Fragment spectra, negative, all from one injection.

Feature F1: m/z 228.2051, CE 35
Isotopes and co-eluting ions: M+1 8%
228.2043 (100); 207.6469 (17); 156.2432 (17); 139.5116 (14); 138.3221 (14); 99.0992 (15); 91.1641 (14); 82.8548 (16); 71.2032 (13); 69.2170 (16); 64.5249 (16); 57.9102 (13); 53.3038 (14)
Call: Tentative composition C14H27O2-. What was isolated is the M+1 isotope of that ion. It comes off at 1.5 min.

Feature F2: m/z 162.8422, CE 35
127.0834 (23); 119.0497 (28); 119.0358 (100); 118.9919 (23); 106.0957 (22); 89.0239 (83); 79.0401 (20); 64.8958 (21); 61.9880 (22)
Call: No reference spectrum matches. Formula: undetermined. The spectrum may be mixed. It comes off at 2.9 min.

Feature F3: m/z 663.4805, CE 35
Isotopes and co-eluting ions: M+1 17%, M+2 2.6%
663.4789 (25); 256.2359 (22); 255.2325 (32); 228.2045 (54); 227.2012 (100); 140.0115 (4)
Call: Lipid PE 30:0 (C35H70NO8P, [M-H]-); chains and positions are not fixed. What was isolated is the M+1 isotope of that ion. It comes off at 2.9 min.

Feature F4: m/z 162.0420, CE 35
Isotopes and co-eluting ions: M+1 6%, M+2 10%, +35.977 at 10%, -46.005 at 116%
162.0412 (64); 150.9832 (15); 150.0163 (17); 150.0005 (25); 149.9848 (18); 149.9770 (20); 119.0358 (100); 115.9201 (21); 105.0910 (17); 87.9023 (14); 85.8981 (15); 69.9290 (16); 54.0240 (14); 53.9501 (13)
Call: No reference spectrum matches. Formula: undetermined. Neutral losses: HNCO to 119.0358. It comes off at 2.9 min.

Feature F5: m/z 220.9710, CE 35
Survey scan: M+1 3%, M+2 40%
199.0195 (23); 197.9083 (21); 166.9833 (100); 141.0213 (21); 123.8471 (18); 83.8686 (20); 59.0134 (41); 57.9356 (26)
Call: Likely inorganic or metal-containing ion. It comes off at 3.0 min.

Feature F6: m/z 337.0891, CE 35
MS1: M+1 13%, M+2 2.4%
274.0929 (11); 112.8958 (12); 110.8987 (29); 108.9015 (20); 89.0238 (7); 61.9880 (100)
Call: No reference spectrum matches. Formula candidates: C11H17N2O10-, score 0.72. It comes off at 3.0 min.

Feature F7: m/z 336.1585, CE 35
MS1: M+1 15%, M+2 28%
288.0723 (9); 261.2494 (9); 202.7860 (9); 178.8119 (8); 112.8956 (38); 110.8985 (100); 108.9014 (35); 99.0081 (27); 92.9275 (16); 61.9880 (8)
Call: Ion formula C15H27ClNO5-; adduct and structure open. This ion alone may not settle the call. Much of the strong signal is not assigned to this ion. It comes off at 3.1 min.

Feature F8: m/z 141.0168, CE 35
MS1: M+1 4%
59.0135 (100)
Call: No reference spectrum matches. Formula candidates: C4H4F3O2-, score 0.85. The first would be C4H5F3O2 as [M-H]-. It comes off at 3.2 min.

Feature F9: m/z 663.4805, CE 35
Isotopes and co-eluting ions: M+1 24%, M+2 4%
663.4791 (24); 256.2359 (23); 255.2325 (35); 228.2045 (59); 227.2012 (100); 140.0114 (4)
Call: Lipid PE 30:0 (C35H70NO8P, [M-H]-); chains and positions are not fixed. What was isolated is the M+1 isotope of that ion. It comes off at 3.8 min.

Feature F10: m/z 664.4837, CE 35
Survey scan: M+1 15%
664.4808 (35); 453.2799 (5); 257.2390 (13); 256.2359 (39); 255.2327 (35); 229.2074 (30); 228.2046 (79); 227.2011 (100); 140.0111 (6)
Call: Probably PE 30:0, C35H70NO8P, as [M-H]-. What was isolated is the M+2 isotope of that ion. It comes off at 3.8 min.

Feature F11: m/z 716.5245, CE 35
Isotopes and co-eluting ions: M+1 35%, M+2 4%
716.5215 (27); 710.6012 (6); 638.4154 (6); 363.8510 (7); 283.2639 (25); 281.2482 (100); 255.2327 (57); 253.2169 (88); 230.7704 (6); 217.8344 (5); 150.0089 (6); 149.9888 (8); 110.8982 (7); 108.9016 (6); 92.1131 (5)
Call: Ion C39H75NO8P-, likely [M-H]- of C39H76NO8P; structure open. Class: Glycerophospholipids. It comes off at 3.8 min.
Assigned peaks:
m/z 716.5215 C39H75NO8P- (precursor)
m/z 283.2639 C18H35O2-
m/z 281.2482 C18H33O2-
m/z 255.2327 C16H31O2-
m/z 253.2169 C16H29O2-

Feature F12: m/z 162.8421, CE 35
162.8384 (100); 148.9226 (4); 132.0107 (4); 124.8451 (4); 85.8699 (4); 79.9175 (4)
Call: Likely inorganic or metal-containing ion. The spectrum may be mixed. It comes off at 5.3 min.

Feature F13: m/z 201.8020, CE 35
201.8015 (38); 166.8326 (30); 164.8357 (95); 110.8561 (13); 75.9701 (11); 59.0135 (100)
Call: Likely inorganic or metal-containing ion. It comes off at 5.4 min.

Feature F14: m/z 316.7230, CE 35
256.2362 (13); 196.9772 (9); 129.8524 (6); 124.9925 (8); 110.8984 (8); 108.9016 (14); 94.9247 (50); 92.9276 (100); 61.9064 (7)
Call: Likely inorganic or metal-containing ion. It comes off at 5.4 min.

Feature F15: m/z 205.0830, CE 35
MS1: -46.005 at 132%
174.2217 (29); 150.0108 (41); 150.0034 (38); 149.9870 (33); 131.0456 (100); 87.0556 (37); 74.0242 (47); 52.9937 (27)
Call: Tentative composition C7H13N2O5-. It comes off at 5.9 min.
Assigned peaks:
m/z 131.0456 C4H7N2O3- (C3H6O2 lost)
m/z 87.0556 C3H7N2O-
m/z 74.0242 C2H4NO2-

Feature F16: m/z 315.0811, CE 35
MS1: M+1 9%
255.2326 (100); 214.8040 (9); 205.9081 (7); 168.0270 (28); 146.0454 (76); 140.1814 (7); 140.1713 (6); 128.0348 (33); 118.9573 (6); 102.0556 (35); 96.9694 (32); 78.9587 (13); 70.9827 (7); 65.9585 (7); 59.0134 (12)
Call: Ion formula C10H16N2NaO8-; adduct and structure open. Class: Carboxylic acids and derivatives. This ion alone may not settle the call. It comes off at 6.1 min.
Assigned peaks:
m/z 168.0270 C5H7NNaO4-
m/z 146.0454 C5H8NO4-
m/z 128.0348 C5H6NO3-
m/z 102.0556 C4H8NO2-
m/z 59.0134 C2H3O2-

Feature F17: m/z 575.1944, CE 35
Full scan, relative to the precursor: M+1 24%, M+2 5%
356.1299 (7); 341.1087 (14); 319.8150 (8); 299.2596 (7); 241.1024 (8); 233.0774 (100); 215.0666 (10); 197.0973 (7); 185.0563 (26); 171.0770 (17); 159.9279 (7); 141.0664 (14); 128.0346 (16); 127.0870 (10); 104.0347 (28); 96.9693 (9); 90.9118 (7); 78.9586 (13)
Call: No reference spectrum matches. Formula: undetermined. It comes off at 6.2 min.

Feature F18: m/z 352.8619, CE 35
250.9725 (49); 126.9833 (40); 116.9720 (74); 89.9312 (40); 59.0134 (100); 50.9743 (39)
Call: Likely inorganic or metal-containing ion. The spectrum may be mixed. It comes off at 12.4 min.

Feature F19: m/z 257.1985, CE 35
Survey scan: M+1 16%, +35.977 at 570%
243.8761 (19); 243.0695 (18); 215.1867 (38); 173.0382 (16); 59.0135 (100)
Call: Tentative composition C12H25N4O2-. It comes off at 17.1 min.
Assigned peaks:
m/z 215.1867 C10H23N4O- (C2H2O lost)
m/z 59.0135 C2H3O2-

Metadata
Species: Vibrio cholerae
Instrument: Thermo Fusion Orbitrap
Method: hilic neg
Material: bacterial cells
Strain: N16961 background
Run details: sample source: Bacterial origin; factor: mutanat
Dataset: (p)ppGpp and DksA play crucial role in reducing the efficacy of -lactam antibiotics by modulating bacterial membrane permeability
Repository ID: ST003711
